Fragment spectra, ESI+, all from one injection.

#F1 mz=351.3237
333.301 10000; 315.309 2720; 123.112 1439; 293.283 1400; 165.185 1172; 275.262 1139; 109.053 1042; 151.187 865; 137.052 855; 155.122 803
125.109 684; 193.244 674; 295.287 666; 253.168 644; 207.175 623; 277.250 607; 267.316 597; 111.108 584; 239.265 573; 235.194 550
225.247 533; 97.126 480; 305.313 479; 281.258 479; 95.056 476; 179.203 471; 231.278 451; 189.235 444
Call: Composition C23H43O2+; not identified further. This scan alone may not settle the call. Some main peaks are unassigned, so the spectrum may be mixed. Elutes at 30.0 min.

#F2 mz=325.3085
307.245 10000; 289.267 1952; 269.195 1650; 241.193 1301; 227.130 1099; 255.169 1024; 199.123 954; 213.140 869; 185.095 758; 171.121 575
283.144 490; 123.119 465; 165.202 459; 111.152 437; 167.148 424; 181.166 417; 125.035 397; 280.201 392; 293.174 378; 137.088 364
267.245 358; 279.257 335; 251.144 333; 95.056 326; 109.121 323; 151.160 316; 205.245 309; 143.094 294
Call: Composition C21H41O2+; not identified further. This scan alone may not settle the call. Some main peaks are unassigned, so the spectrum may be mixed. Elutes at 29.4 min.

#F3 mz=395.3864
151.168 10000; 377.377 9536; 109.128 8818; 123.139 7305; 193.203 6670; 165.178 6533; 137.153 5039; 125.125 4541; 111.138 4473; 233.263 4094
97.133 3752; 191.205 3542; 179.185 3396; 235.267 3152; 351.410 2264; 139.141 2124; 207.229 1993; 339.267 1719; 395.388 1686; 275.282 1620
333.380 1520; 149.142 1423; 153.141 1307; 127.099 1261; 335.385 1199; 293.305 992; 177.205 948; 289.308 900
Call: Mass differences fit H2O to 377.377. Composition C26H51O2+; not identified further. This scan alone may not settle the call. Some main peaks are unassigned, so the spectrum may be mixed. Elutes at 29.8 min.

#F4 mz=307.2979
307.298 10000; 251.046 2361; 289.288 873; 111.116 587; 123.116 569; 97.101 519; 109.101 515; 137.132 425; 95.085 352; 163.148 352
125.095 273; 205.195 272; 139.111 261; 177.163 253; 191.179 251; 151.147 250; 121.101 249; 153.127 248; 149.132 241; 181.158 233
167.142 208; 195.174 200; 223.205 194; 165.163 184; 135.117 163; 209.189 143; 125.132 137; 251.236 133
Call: Mass differences fit H2O to 289.288. Peaks explained: 289.288 C21H37+, 137.132 C10H17+, 123.116 C9H15+, 111.116 C8H15+, 109.101 C8H13+, 97.101 C7H13+. Composition C21H39O+; not identified further. Elutes at 29.8 min.

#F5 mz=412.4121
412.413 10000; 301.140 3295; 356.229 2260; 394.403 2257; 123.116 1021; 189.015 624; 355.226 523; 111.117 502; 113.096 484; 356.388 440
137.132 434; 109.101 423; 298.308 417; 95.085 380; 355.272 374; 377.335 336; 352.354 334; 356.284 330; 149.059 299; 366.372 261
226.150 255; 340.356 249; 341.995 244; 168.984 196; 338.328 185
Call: Mass differences fit H2O to 394.403. Composition C26H54NO2+; not identified further. This scan alone may not settle the call. Elutes at 30.1 min.

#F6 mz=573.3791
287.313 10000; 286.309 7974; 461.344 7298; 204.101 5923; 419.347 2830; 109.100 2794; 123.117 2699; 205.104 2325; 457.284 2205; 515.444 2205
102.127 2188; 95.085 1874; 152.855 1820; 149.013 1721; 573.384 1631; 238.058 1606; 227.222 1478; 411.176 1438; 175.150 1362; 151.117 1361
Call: Small ions: 123.117 C9H15+, 102.127 C6H16N+, 95.085 C7H11+. Elutes at 30.1 min.

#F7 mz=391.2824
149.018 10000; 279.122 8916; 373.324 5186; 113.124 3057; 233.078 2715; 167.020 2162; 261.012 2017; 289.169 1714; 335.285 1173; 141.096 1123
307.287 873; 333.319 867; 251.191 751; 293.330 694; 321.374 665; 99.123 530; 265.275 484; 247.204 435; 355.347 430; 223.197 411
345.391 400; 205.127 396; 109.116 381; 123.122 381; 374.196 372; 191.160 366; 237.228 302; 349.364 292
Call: Likely formula C24H38O4 ([M+H]+, ion C24H39O4+). Some main peaks are unassigned, so the spectrum may be mixed. Elutes at 29.6 min.

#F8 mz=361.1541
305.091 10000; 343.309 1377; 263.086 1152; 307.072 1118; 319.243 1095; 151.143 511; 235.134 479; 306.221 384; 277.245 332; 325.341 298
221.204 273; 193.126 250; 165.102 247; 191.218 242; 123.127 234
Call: Ion formula probably C19H22FN2O4+. Elutes at 29.7 min.

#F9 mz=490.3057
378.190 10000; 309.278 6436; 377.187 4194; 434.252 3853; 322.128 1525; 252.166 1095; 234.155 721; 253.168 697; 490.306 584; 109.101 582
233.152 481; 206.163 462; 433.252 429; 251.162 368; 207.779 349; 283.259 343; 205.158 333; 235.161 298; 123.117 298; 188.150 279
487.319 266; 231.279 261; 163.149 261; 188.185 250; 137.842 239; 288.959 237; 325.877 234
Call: Ion formula probably C28H45NO4P+. Another ion of the same compound would help confirm this. Elutes at 29.7 min.

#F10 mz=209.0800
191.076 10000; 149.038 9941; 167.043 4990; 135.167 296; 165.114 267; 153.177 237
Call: Ion formula probably C11H13O4+. This scan alone may not settle the call. Some main peaks are unassigned, so the spectrum may be mixed. Elutes at 30.4 min.

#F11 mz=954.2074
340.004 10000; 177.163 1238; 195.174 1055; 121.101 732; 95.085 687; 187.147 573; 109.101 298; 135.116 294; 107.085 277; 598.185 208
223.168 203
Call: Small ions: 121.101 C9H13+, 95.085 C7H11+. Elutes at 30.5 min.

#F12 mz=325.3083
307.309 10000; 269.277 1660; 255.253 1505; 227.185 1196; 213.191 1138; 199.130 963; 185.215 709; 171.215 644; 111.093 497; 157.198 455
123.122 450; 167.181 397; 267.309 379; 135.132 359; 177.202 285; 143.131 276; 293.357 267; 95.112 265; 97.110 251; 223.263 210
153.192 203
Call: Composition C21H41O2+; not identified further. This scan alone may not settle the call. Some main peaks are unassigned, so the spectrum may be mixed. Elutes at 30.5 min.

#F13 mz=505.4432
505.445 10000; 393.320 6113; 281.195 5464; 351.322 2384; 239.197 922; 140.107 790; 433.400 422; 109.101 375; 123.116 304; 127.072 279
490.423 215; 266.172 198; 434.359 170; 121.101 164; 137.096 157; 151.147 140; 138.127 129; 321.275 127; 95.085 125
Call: Small ions: 140.107 C8H14NO+, 109.101 C8H13+. Elutes at 29.6 min.

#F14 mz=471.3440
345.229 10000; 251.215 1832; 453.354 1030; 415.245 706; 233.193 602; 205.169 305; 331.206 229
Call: Composition C30H47O4+; not identified further. This scan alone may not settle the call. Some main peaks are unassigned, so the spectrum may be mixed. Elutes at 29.4 min.

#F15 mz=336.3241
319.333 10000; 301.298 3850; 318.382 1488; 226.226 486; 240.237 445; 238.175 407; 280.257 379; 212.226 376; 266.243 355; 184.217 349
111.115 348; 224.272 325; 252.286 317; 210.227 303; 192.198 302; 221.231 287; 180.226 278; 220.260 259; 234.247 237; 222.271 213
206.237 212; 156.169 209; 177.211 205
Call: Composition C22H42NO+; not identified further. This scan alone may not settle the call. Some main peaks are unassigned, so the spectrum may be mixed. Elutes at 29.6 min.

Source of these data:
Source: Homo sapiens
Acquired on: LTQ Orbitrap Velos
Time: 24 h
Material: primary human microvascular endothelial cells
Extract: MPLEx chloroform phase (lipids)
Treatment: icMERS-CoV infection
Method: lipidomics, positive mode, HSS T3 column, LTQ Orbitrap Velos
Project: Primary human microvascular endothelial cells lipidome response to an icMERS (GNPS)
